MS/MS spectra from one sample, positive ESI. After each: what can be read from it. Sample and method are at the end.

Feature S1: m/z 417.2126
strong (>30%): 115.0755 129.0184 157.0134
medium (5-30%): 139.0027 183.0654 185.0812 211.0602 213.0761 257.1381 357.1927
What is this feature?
Low-mass fragments fit 157.0134 C6H5O5+, 129.0184 C5H5O4+, 115.0755 C6H11O2+. No formula scored well. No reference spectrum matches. Retention time: 8.0 min.

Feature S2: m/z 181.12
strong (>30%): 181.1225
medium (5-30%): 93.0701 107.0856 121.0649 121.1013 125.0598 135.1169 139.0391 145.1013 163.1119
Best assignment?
Low-mass fragments fit 121.0649 C8H9O+, 107.0856 C8H11+. No formula scored well. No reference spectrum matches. Retention time: 7.9 min.

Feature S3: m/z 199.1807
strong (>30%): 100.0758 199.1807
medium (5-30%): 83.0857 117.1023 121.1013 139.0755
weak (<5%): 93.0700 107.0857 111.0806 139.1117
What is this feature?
Low-mass fragments fit 117.1023 C5H13N2O+, 100.0758 C5H10NO+, 83.0857 C6H11+. No formula scored well. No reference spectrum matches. Retention time: 7.5 min.

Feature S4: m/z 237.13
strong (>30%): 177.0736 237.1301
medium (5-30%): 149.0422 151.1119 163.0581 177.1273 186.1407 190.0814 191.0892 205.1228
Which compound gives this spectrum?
Low-mass fragments fit 151.1119 C10H15O+. No formula scored well. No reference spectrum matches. Retention time: 8.7 min.

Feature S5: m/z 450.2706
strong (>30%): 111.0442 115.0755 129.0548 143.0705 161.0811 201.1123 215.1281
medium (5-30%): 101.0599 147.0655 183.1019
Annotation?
Low-mass fragments fit 161.0811 C7H13O4+, 147.0655 C6H11O4+, 143.0705 C7H11O3+, 129.0548 C6H9O3+, 115.0755 C6H11O2+, 111.0442 C6H7O2+, 101.0599 C5H9O2+. No formula scored well. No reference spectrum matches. Retention time: 8.8 min.

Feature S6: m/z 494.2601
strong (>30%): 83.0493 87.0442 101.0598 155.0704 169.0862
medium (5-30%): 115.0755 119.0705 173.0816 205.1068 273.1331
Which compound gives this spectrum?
Low-mass fragments fit 169.0862 C9H13O3+, 155.0704 C8H11O3+, 119.0705 C5H11O3+, 115.0755 C6H11O2+, 101.0598 C5H9O2+, 87.0442 C4H7O2+, 83.0493 C5H7O+. No formula scored well. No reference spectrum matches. Retention time: 9.2 min.

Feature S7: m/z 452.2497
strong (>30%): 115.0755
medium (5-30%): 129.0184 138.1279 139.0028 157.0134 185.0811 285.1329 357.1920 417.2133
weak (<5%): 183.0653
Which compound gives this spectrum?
Low-mass fragments fit 157.0134 C6H5O5+, 138.1279 C9H16N+, 129.0184 C5H5O4+, 115.0755 C6H11O2+. No formula scored well. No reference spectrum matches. Retention time: 8.4 min.

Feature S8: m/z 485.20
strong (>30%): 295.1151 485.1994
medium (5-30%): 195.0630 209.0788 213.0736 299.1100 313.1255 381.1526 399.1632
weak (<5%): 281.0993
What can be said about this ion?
No formula scored well. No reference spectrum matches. Retention time: 7.8 min.

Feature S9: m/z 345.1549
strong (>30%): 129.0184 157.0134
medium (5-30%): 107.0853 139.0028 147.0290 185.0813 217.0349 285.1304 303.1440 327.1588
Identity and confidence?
Low-mass fragments fit 157.0134 C6H5O5+, 147.0290 C5H7O5+, 129.0184 C5H5O4+, 107.0853 C8H11+. No formula scored well. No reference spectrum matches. Retention time: 7.6 min.

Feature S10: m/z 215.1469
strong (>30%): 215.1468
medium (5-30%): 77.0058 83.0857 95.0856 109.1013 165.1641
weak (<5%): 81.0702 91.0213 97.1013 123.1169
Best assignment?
Low-mass fragments fit 165.1641 C12H21+, 123.1169 C9H15+, 109.1013 C8H13+, 97.1013 C7H13+, 95.0856 C7H11+, 83.0857 C6H11+, 81.0702 C6H9+. No formula scored well. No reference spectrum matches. Retention time: 7.9 min.

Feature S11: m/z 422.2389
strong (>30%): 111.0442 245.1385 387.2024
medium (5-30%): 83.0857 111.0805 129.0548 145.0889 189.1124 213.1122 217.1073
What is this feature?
Low-mass fragments fit 129.0548 C6H9O3+, 111.0805 C7H11O+, 111.0442 C6H7O2+, 83.0857 C6H11+. No formula scored well. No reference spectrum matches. Retention time: 8.7 min.

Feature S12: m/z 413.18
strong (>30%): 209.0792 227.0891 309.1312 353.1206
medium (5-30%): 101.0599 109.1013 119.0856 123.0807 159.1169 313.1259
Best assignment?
Low-mass fragments fit 159.1169 C12H15+, 123.0807 C8H11O+, 119.0856 C9H11+, 109.1013 C8H13+, 101.0599 C5H9O2+. No formula scored well. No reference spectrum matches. Retention time: 8.3 min.

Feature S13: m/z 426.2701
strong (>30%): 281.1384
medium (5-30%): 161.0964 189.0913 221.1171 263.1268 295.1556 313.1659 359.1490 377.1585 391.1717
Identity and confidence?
No formula scored well. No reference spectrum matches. Retention time: 7.6 min.

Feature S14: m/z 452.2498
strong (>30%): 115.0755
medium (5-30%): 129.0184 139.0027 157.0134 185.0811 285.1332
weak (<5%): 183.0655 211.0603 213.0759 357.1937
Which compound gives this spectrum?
Low-mass fragments fit 157.0134 C6H5O5+, 129.0184 C5H5O4+, 115.0755 C6H11O2+. No formula scored well. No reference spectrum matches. Retention time: 7.9 min.

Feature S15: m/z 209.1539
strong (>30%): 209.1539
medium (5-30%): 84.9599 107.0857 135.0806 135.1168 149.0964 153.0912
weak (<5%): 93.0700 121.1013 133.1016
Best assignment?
Low-mass fragments fit 153.0912 C9H13O2+, 149.0964 C10H13O+, 135.1168 C10H15+, 135.0806 C9H11O+, 133.1016 C10H13+, 121.1013 C9H13+, 107.0857 C8H11+, 93.0700 C7H9+. No formula scored well. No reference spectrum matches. Retention time: 8.7 min.

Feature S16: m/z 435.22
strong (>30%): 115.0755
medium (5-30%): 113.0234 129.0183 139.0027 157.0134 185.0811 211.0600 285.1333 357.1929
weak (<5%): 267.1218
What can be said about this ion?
Low-mass fragments fit 157.0134 C6H5O5+, 129.0183 C5H5O4+, 115.0755 C6H11O2+, 113.0234 C5H5O3+. No formula scored well. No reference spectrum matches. Retention time: 8.3 min.

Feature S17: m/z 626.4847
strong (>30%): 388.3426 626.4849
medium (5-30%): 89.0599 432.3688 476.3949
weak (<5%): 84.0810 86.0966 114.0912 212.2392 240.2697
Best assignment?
Low-mass fragments fit 114.0912 C6H12NO+, 89.0599 C4H9O2+, 86.0966 C5H12N+, 84.0810 C5H10N+. Possible markers: 89.0599 (polyethylene glycol unit). No formula scored well. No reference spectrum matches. Retention time: 9.1 min.

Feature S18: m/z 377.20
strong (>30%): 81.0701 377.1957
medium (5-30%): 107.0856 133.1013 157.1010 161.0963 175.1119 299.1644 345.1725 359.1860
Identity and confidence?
Probably not a sample metabolite as such: calcium adduct ion, CaC17H36NO3Cl+. Confidence 0.51. Retention time: 7.7 min.

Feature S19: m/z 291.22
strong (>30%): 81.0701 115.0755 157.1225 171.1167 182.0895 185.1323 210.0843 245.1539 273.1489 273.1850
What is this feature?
Low-mass fragments fit 81.0701 C6H9+. No formula scored well. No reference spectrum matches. Retention time: 7.4 min.

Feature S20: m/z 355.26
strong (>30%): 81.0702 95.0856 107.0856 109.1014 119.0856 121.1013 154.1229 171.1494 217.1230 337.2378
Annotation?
Low-mass fragments fit 171.1494 C9H19N2O+, 154.1229 C9H16NO+, 121.1013 C9H13+, 119.0856 C9H11+, 109.1014 C8H13+, 107.0856 C8H11+, 95.0856 C7H11+, 81.0702 C6H9+. No formula scored well. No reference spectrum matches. Retention time: 7.6 min.

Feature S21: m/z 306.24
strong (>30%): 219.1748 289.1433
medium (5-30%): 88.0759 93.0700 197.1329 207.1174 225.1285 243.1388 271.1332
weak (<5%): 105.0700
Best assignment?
Low-mass fragments fit 93.0700 C7H9+, 88.0759 C4H10NO+. No formula scored well. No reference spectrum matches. Retention time: 7.4 min.

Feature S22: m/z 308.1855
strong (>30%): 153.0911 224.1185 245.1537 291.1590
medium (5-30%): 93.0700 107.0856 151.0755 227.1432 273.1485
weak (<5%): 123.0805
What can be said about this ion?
Low-mass fragments fit 107.0856 C8H11+, 93.0700 C7H9+. No formula scored well. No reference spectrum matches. Retention time: 8.1 min.

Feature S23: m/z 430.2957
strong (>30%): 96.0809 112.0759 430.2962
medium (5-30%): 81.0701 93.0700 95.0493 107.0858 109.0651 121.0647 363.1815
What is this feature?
Low-mass fragments fit 121.0647 C8H9O+, 112.0759 C6H10NO+, 109.0651 C7H9O+, 107.0858 C8H11+, 96.0809 C6H10N+, 95.0493 C6H7O+, 93.0700 C7H9+, 81.0701 C6H9+. No formula scored well. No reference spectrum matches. Retention time: 8.2 min.

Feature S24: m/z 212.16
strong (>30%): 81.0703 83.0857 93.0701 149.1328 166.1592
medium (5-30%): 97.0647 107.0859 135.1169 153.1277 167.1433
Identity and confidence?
No formula scored well. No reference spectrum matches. Retention time: 8.3 min.

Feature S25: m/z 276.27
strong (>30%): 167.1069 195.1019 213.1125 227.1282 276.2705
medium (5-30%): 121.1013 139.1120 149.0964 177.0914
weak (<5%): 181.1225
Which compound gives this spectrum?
Low-mass fragments fit 121.1013 C9H13+. No formula scored well. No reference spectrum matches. Retention time: 8.2 min.

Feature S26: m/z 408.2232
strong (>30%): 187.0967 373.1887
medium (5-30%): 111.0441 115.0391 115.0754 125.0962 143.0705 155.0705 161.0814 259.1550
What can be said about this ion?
Low-mass fragments fit 161.0814 C7H13O4+, 155.0705 C8H11O3+, 143.0705 C7H11O3+, 125.0962 C8H13O+, 115.0754 C6H11O2+, 115.0391 C5H7O3+, 111.0441 C6H7O2+. No formula scored well. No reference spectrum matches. Retention time: 8.5 min.

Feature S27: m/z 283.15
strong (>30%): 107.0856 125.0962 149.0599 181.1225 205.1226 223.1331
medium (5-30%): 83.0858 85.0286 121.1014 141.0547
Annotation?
Low-mass fragments fit 125.0962 C8H13O+, 121.1014 C9H13+, 107.0856 C8H11+, 85.0286 C4H5O2+, 83.0858 C6H11+. No formula scored well. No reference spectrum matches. Retention time: 7.9 min.

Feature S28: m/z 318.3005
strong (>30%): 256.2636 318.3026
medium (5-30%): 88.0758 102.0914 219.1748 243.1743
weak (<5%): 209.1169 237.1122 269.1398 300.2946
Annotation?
Low-mass fragments fit 102.0914 C5H12NO+, 88.0758 C4H10NO+. No formula scored well. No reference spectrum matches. Retention time: 8.8 min.

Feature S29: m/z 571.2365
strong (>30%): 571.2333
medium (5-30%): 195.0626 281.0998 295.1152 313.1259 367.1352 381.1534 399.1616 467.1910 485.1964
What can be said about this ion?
No formula scored well. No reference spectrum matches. Retention time: 8.6 min.

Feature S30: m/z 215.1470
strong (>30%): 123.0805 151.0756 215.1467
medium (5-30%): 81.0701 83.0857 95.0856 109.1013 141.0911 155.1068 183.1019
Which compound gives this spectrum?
Low-mass fragments fit 109.1013 C8H13+, 95.0856 C7H11+, 83.0857 C6H11+, 81.0701 C6H9+. No formula scored well. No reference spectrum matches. Retention time: 8.4 min.

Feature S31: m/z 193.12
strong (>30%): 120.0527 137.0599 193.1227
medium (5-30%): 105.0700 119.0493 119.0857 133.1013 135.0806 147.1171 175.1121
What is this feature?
Low-mass fragments fit 135.0806 C9H11O+, 119.0857 C9H11+. No formula scored well. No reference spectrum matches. Retention time: 8.7 min.

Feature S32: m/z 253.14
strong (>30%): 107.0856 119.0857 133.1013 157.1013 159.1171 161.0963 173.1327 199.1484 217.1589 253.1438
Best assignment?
No formula scored well. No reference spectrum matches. Retention time: 7.6 min.

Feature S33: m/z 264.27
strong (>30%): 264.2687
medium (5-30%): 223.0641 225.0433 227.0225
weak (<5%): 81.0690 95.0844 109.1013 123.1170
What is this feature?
Reads as siloxane background ion. Confidence 0.95. Retention time: 8.1 min.

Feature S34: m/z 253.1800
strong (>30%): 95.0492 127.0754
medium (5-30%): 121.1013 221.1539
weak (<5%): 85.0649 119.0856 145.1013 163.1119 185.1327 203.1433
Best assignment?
Low-mass fragments fit 127.0754 C7H11O2+, 121.1013 C9H13+, 95.0492 C6H7O+. No formula scored well. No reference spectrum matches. Retention time: 8.9 min.

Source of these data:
Species named by the depositors: Coral reef
Setting: coral reef, Mo'orea (mesocosm incubation)
Material: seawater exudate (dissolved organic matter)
Dataset: IIN - Coral Reef Metabolites Moorea
MassIVE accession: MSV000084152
